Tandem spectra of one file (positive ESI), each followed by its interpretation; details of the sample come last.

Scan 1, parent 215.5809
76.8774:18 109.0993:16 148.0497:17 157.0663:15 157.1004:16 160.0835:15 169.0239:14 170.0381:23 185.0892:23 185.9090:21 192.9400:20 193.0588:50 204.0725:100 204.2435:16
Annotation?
Not annotated. Observed at 265 s.

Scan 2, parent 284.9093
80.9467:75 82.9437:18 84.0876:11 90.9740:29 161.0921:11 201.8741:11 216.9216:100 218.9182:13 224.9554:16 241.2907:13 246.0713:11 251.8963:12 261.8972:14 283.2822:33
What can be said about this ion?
Likely inorganic or metal-containing ion. Observed at 864 s.

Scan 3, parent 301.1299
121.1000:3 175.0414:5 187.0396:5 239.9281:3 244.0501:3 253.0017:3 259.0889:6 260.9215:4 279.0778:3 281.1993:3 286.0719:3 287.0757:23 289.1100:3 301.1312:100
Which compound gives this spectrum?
Ion formula probably C18H18N2NaO+. This ion alone may not settle the call. Observed at 295 s.

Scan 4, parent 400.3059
89.0575:8 121.0638:17[C8H9O+] 133.0816:9 165.0907:25[C10H13O2+] 183.1069:8 271.1548:100 272.1602:9 347.8739:7 361.3715:9 383.2165:11 383.2765:96[C22H39O5+ loss of NH3] 384.2837:14 390.3478:7 400.3069:30[C22H42NO5+ (precursor)]
Annotation?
Composition C22H42NO5+; not identified further. Likely class: Benzene and substituted derivatives. This scan alone may not settle the call. Observed at 447 s.

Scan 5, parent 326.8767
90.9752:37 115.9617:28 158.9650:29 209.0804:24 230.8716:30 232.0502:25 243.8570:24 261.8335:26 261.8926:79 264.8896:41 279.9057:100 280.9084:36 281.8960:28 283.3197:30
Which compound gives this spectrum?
Likely inorganic or metal-containing ion. Observed at 758 s.

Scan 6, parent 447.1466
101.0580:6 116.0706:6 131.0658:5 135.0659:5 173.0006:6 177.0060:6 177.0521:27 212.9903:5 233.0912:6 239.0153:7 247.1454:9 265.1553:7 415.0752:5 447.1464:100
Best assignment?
By mass alone: 135.0659 C6H7N4+, 116.0706 C5H10NO2+. Observed at 96 s.

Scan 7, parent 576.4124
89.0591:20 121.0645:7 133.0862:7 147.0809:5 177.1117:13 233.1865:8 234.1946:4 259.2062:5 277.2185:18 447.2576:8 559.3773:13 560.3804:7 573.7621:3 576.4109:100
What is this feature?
By mass alone: 121.0645 C8H9O+, 89.0591 C4H9O2+. Often a marker: 89.0591 (polyethylene glycol unit); isomers are possible. Observed at 449 s.

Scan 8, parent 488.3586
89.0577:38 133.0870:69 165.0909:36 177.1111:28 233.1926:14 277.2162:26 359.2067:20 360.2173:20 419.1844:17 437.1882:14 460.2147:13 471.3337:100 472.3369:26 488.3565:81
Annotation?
By mass alone: 165.0909 C10H13O2+. Observed at 450 s.

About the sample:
Organism or sample type: Citrus sinensis
Instrument: maXis 4G
Preparation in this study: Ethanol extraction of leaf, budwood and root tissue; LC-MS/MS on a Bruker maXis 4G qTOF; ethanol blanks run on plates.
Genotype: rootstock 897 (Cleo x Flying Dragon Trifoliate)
Material: Leaf
Disease rating: 2.5
Extract: ethanol
Setting: orchard grove
Strain: Ruby Red scion
Study: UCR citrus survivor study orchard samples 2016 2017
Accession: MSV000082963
